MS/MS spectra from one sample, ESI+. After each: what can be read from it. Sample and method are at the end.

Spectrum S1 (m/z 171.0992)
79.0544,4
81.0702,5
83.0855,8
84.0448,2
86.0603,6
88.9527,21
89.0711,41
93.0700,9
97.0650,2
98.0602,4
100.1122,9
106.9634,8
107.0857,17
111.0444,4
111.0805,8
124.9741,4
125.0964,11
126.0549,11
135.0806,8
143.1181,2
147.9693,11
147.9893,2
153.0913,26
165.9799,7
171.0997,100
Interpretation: Composition C7H16NaO3+; not identified further. This ion alone may not settle the call. Eluted at 1.5 min.

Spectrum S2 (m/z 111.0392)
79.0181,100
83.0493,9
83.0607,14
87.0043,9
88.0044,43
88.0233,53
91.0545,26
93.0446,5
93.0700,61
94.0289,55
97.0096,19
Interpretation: No confident match or formula. Eluted at 1.4 min.

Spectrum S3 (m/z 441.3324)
84.0810,6 "C5H10N+"
102.0914,100 "C5H12NO+"
123.1169,9 "C9H15+"
140.1434,12 "C9H18N+"
441.3326,78 "C24H45N2O5+ (precursor)"
Interpretation: Ion C24H45N2O5+, likely [M+H]+ of C24H44N2O5; structure open. Likely class: Piperidines. Confidence 0.90. Eluted at 1.5 min.
Chance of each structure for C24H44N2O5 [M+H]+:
- CC1(C)CC(OC(=O)CCC(=O)OC2CC(C)(C)N(CCO)C(C)(C)C2)CC(C)(C)N1 (in silico), p=16%
- none of these, p=84%

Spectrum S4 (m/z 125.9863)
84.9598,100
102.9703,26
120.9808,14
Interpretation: Probably not a sample metabolite as such: calcium adduct ion, CaC3H4NO2+. Confidence 0.65. Eluted at 1.7 min.

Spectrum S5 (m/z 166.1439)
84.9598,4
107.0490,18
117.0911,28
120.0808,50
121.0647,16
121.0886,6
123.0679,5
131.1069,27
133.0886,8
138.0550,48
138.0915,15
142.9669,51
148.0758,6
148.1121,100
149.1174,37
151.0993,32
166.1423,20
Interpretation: Composition C7H20NO3+; not identified further. This scan alone may not settle the call. Eluted at 1.5 min.

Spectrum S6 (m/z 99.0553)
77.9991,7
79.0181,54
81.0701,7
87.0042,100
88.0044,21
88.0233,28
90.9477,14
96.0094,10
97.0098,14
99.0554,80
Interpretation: Composition C4H7N2O+; not identified further. This scan alone may not settle the call. Much of the strong signal is not assigned to this ion. Eluted at 1.4 min.

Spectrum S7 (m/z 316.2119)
84.0809,4 "C5H10N+"
85.0649,4 "C5H9O+"
99.0441,4 "C5H7O2+"
102.0914,4 "C5H12NO+"
115.0390,4 "C5H7O3+"
123.1168,4 "C9H15+"
159.0653,20 "C7H11O4+"
176.0919,20 "C7H14NO4+"
216.1233,82 "C10H18NO4+"
316.2119,100 "C16H30NO5+ (precursor)"
Interpretation: Tentatively COC(=O)CCC(=O)OCCN1C(C)(C)CC(O)CC1(C)C (C16H29NO5, [M+H]+). Confidence 0.66. Eluted at 1.4 min.
Chance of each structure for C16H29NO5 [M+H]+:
- COC(=O)CCC(=O)OCCN1C(C)(C)CC(O)CC1(C)C, p=66%
- C=C(CC(=O)OC)OOCCN1C(C)(C)CC(O)CC1(C)C, p=6%
- COC(=O)CCC(=O)OCCN1C(C)(C)CCC(O)C1(C)C, p=3%
- none of these, p=25%

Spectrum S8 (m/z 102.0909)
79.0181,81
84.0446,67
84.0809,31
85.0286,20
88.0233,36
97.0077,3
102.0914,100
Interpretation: Composition C5H12NO+; not identified further. May be an in-source fragment. Eluted at 1.6 min.

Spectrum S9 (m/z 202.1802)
81.0701,11 "C6H9+"
85.0650,5 "C5H9O+"
95.0856,2 "C7H11+"
102.0914,23 "C5H12NO+"
123.1169,34 "C9H15+ (C2H9NO2 lost)"
146.1177,9 "C7H16NO2+ (C4H8 lost)"
202.1802,100 "C11H24NO2+ (precursor)"
Interpretation: Likely 4-Hydroxy-1-(2-hydroxyethyl)-2,2,6,6-tetramethylpiperidine, CC1(C)CC(O)CC(C)(C)N1CCO (C11H23NO2, [M+H]+). Confidence 0.80. Eluted at 1.6 min.
Chance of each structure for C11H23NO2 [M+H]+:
- 4-Hydroxy-1-(2-hydroxyethyl)-2,2,6,6-tetramethylpiperidine, CC1(C)CC(O)CC(C)(C)N1CCO, p=80%
- 1-(1-hydroxyethyl)-2,2,6,6-tetramethylpiperidin-4-ol, CC(O)N1C(C)(C)CC(O)CC1(C)C, p=5%
- none of these, p=15%

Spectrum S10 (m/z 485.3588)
84.0810,6 "C5H10N+ tetrahydropyridinium (piperidine type)"
102.0914,100 "C5H12NO+"
123.1169,8 "C9H15+"
128.1070,6 "C7H14NO+"
184.1697,10 "C11H22NO+ (piece *C1CC(C)(C)N(CCO)C(C)(C)C1)"
302.1960,15 "C15H28NO5+ (piece *OC(=O)CCC(=O)OC1CC(C)(C)N(CCO)C(C)(C)C1)"
485.3589,92 "C26H49N2O6+ (precursor)"
Interpretation: Likely CC1(C)CC(OC(=O)CCC(=O)OC2CC(C)(C)N(CCO)C(C)(C)C2)CC(C)(C)N1CCO (C26H48N2O6, [M+H]+). Likely class: Piperidines. Confidence 0.72. Eluted at 1.6 min.
Chance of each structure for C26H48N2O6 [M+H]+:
- CC1(C)CC(OC(=O)CCC(=O)OC2CC(C)(C)N(CCO)C(C)(C)C2)CC(C)(C)N1CCO, p=72%
- CCON1C(C)(C)CC(OC(=O)CCC(=O)OC2CC(C)(C)N(OCC)C(C)(C)C2)CC1(C)C, p=4%
- none of these, p=24%

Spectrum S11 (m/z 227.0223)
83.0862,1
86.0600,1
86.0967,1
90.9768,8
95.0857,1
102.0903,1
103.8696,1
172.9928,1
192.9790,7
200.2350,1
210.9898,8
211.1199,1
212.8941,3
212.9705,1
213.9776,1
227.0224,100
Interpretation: Likely inorganic or metal-containing ion. This scan alone may not settle the call. Confidence 0.78. Eluted at 1.8 min.

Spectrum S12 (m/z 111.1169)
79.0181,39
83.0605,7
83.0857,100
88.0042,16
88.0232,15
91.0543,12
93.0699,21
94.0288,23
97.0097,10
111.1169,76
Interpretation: Composition C8H15+; not identified further. Eluted at 1.8 min.

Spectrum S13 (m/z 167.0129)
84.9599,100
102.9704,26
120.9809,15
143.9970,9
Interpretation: Likely inorganic or metal-containing ion. Confidence 0.80. Eluted at 1.8 min.

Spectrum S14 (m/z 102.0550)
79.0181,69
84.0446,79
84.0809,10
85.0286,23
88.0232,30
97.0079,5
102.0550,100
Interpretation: Ion C4H8NO2+, likely [M+H]+ of C4H7NO2; structure open. Eluted at 1.5 min.

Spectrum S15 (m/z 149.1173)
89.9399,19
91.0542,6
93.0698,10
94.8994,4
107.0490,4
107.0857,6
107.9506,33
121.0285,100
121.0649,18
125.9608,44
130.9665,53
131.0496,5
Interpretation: Composition C7H17O3+; not identified further. This scan alone may not settle the call. Eluted at 1.6 min.

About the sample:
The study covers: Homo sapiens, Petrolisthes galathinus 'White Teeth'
Acquired on: Q Exactive
Method: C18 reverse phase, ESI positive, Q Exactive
Extract: methanol-water (1:1)
Title: phase2 1000 teeth
